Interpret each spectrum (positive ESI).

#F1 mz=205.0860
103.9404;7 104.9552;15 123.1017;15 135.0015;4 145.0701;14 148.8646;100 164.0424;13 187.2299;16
Best ion formula, uncertain: C12H13O3+. This scan alone may not settle the call. Much of the strong signal is not assigned to this ion. It comes off at 883 s.

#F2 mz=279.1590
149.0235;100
Ion C16H23O4+, likely [M+H]+ of C16H22O4; structure open. Class: Benzene and substituted derivatives. (p = 0.90). It comes off at 854 s.
Annotated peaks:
  149.0235 = C8H5O3+
Ranked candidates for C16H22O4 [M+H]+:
  Dibutyl phthalate, CCCCOC(=O)c1ccccc1C(=O)OCCCC (0.27)
  Diisobutyl phthalate, CC(C)COC(=O)c1ccccc1C(=O)OCC(C)C (0.06)
  Octyl hydrogen phthalate, CCCCCCCCOC(=O)c1ccccc1C(=O)O (0.04)
  none of these (0.63)

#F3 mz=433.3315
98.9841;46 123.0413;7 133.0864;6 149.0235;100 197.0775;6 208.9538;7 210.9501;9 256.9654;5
Best ion formula, uncertain: C27H45O4+. (p = 0.58). It comes off at 866 s.
Annotated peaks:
  149.0235 = C8H5O3+
Ranked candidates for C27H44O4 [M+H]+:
  2-O-decyl 1-O-nonyl benzene-1,2-dicarboxylate, CCCCCCCCCCOC(=O)c1ccccc1C(=O)OCCCCCCCCC (0.16)
  none of these (0.84)

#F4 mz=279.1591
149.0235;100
Ion C16H23O4+, likely [M+H]+ of C16H22O4; structure open. (p = 0.88). It comes off at 912 s.
Annotated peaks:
  149.0235 = C8H5O3+
Ranked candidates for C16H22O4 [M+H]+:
  Dibutyl phthalate, CCCCOC(=O)c1ccccc1C(=O)OCCCC (0.32)
  Diisobutyl phthalate, CC(C)COC(=O)c1ccccc1C(=O)OCC(C)C (0.05)
  Octyl hydrogen phthalate, CCCCCCCCOC(=O)c1ccccc1C(=O)O (0.05)
  none of these (0.58)

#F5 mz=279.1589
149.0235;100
Ion C16H23O4+, likely [M+H]+ of C16H22O4; structure open. Class: Benzene and substituted derivatives. (p = 0.84). It comes off at 844 s.
Annotated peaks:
  149.0235 = C8H5O3+
Ranked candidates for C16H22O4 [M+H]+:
  Dibutyl phthalate, CCCCOC(=O)c1ccccc1C(=O)OCCCC (0.27)
  Diisobutyl phthalate, CC(C)COC(=O)c1ccccc1C(=O)OCC(C)C (0.05)
  Octyl hydrogen phthalate, CCCCCCCCOC(=O)c1ccccc1C(=O)O (0.04)
  none of these (0.64)

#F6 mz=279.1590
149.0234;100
Ion C16H23O4+, likely [M+H]+ of C16H22O4; structure open. (p = 0.88). It comes off at 835 s.
Annotated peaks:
  149.0234 = C8H5O3+
Ranked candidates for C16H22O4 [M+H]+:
  Dibutyl phthalate, CCCCOC(=O)c1ccccc1C(=O)OCCCC (0.32)
  Octyl hydrogen phthalate, CCCCCCCCOC(=O)c1ccccc1C(=O)O (0.08)
  Diisobutyl phthalate, CC(C)COC(=O)c1ccccc1C(=O)OCC(C)C (0.07)
  none of these (0.53)

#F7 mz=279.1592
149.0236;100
Tentatively Dibutyl phthalate, CCCCOC(=O)c1ccccc1C(=O)OCCCC or a related isomer (C16H22O4, [M+H]+). (p = 0.52). It comes off at 810 s.
Annotated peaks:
  149.0236 = C8H5O3+
Ranked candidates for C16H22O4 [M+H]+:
  Dibutyl phthalate, CCCCOC(=O)c1ccccc1C(=O)OCCCC (0.52)
  Diisobutyl phthalate, CC(C)COC(=O)c1ccccc1C(=O)OCC(C)C (0.07)
  MEHP, CCCCC(CC)COC(=O)c1ccccc1C(=O)O (0.05)
  none of these (0.36)

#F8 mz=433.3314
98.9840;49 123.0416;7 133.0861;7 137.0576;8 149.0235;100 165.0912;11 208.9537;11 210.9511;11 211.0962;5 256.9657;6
Best ion formula, uncertain: C27H45O4+. (p = 0.58). It comes off at 877 s.
Annotated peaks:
  211.0962 = C11H15O4+
  165.0912 = C10H13O2+
  149.0235 = C8H5O3+
Ranked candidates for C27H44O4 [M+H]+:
  2-O-decyl 1-O-nonyl benzene-1,2-dicarboxylate, CCCCCCCCCCOC(=O)c1ccccc1C(=O)OCCCCCCCCC (0.16)
  none of these (0.84)

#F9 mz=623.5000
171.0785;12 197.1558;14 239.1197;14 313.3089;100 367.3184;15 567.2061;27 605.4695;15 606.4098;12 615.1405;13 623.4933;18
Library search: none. No formula scored well. It comes off at 860 s.

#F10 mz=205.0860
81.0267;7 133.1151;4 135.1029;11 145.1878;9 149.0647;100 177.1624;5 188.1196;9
Best ion formula, uncertain: C12H13O3+. This scan alone may not settle the call. Much of the strong signal is not assigned to this ion. It comes off at 825 s.

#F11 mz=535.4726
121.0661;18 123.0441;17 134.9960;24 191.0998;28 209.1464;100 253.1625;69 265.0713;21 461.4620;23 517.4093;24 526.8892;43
The ion is C34H63O4+. This scan alone may not settle the call. Much of the strong signal is not assigned to this ion. It comes off at 807 s.

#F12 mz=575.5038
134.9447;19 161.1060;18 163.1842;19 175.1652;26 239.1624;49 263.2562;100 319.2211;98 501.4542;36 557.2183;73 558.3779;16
The ion is C37H67O4+. This scan alone may not settle the call. Much of the strong signal is not assigned to this ion. It comes off at 907 s.

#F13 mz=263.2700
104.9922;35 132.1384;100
Best ion formula, uncertain: C14H35N2O2+. This scan alone may not settle the call. (p = 0.72). It comes off at 807 s.
Annotated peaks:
  132.1384 = C7H18NO+

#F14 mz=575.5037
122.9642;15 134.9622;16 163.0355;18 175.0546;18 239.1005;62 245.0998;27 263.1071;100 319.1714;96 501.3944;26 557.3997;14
The ion is C37H67O4+. This scan alone may not settle the call. Much of the strong signal is not assigned to this ion. It comes off at 894 s.

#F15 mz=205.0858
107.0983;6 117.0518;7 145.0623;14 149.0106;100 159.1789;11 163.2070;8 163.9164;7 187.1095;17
Best ion formula, uncertain: C12H13O3+. This scan alone may not settle the call. Much of the strong signal is not assigned to this ion. It comes off at 850 s.

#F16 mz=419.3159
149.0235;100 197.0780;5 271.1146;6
Tentatively Diisononyl phthalate, CC(C)CCCCCCOC(=O)c1ccccc1C(=O)OCCCCCCC(C)C or a related isomer (C26H42O4, [M+H]+). Class: Benzene and substituted derivatives. This scan alone may not settle the call. (p = 0.66). It comes off at 804 s.
Annotated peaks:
  149.0235 = C8H5O3+
Ranked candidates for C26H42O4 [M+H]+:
  Diisononyl phthalate, CC(C)CCCCCCOC(=O)c1ccccc1C(=O)OCCCCCCC(C)C (0.66)
  none of these (0.34)

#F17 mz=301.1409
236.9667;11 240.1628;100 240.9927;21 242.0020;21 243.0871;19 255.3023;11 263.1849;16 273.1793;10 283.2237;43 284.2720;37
The ion is C16H22NaO4+. This ion alone may not settle the call. Much of the strong signal is not assigned to this ion. It comes off at 861 s.

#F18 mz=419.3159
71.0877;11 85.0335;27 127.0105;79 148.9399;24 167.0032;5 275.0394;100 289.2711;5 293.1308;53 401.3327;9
The ion is C26H43O4+. This scan alone may not settle the call. Much of the strong signal is not assigned to this ion. It comes off at 806 s.

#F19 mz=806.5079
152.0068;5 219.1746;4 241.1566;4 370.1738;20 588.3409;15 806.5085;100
Tentatively CC(C)Cc1cc(Cn2c(=O)n(Cc3cc(CC(C)C)c(O)c(C(C)(C)C)c3)c(=O)n(Cc3cc(CC(C)C)c(O)c(C(C)(C)C)c3)c2=O)cc(C(C)(C)C)c1O or a related isomer (C48H69N3O6, [M+Na]+). Class: Benzene and substituted derivatives. (p = 0.51). It comes off at 843 s.
Annotated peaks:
  806.5085 = C48H69N3NaO6+ (precursor)
  588.3409 = C33H47N3NaO5+
  370.1738 = C18H25N3NaO4+
  241.1566 = C15H22NaO+
  219.1746 = C15H23O+
  152.0068 = C3H3N3NaO3+
Ranked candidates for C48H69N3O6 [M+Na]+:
  Irganox 3114, CC(C)(C)c1cc(Cn2c(=O)n(Cc3cc(C(C)(C)C)c(O)c(C(C)(C)C)c3)c(=O)n(Cc3cc(C(C)(C)C)c(O)c(C(C)(C)C)c3)c2=O)cc(C(C)(C)C)c1O (0.30)
  CC(C)Cc1cc(Cn2c(=O)n(Cc3cc(CC(C)C)c(O)c(C(C)(C)C)c3)c(=O)n(Cc3cc(CC(C)C)c(O)c(C(C)(C)C)c3)c2=O)cc(C(C)(C)C)c1O (0.03)
  none of these (0.67)

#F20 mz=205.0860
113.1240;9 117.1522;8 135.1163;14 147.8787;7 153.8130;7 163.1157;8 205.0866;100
Best ion formula, uncertain: C12H13O3+. This scan alone may not settle the call. It comes off at 868 s.

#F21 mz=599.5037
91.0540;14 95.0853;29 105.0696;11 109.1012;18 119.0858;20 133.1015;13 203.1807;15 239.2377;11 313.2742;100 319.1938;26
Best ion formula, uncertain: C39H67O4+. Class: Glycerolipids. (p = 0.89). It comes off at 895 s.
Annotated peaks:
  313.2742 = C19H37O3+
  239.2377 = C16H31O+
  133.1015 = C10H13+
  119.0858 = C9H11+
  109.1012 = C8H13+
  105.0696 = C8H9+
  95.0853 = C7H11+
  91.0540 = C7H7+

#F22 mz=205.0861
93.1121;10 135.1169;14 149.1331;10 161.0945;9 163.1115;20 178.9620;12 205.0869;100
Best ion formula, uncertain: C12H13O3+. This scan alone may not settle the call. It comes off at 857 s.

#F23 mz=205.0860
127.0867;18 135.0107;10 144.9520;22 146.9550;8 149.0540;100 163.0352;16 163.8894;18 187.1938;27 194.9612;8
Best ion formula, uncertain: C12H13O3+. This scan alone may not settle the call. Much of the strong signal is not assigned to this ion. It comes off at 801 s.

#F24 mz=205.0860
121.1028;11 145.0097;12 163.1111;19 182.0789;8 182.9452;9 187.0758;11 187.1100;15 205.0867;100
Best ion formula, uncertain: C12H13O3+. This scan alone may not settle the call. It comes off at 896 s.

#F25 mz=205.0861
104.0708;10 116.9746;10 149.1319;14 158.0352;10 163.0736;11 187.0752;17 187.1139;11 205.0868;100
Best ion formula, uncertain: C12H13O3+. It comes off at 812 s.

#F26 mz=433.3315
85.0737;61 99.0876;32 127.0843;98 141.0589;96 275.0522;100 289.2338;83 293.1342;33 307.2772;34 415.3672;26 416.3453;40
Best ion formula, uncertain: C27H45O4+. This scan alone may not settle the call. Much of the strong signal is not assigned to this ion. It comes off at 867 s.

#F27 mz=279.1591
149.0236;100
Ion C16H23O4+, likely [M+H]+ of C16H22O4; structure open. Class: Benzene and substituted derivatives. (p = 0.78). It comes off at 886 s.
Annotated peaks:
  149.0236 = C8H5O3+
Ranked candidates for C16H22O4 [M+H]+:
  Dibutyl phthalate, CCCCOC(=O)c1ccccc1C(=O)OCCCC (0.27)
  Diisobutyl phthalate, CC(C)COC(=O)c1ccccc1C(=O)OCC(C)C (0.07)
  Octyl hydrogen phthalate, CCCCCCCCOC(=O)c1ccccc1C(=O)O (0.06)
  none of these (0.60)

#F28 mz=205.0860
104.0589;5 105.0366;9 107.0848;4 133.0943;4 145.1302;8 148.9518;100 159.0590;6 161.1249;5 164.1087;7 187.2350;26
Best ion formula, uncertain: C12H13O3+. This scan alone may not settle the call. Much of the strong signal is not assigned to this ion. It comes off at 898 s.

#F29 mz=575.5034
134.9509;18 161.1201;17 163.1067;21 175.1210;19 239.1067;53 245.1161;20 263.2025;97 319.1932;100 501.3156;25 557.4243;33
The ion is C37H67O4+. This scan alone may not settle the call. Much of the strong signal is not assigned to this ion. It comes off at 884 s.

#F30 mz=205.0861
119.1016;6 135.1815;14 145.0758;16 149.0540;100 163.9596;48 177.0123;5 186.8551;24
The ion is C12H13O3+. This scan alone may not settle the call. Much of the strong signal is not assigned to this ion. It comes off at 909 s.

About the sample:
Source: Homo sapiens
MS platform: LTQ Velos ETD
Study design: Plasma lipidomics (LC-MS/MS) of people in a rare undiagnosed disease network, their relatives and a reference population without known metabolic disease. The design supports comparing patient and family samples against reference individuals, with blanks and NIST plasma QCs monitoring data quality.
Material: blood plasma
Method: LC-MS/MS lipidomics positive mode
Clinical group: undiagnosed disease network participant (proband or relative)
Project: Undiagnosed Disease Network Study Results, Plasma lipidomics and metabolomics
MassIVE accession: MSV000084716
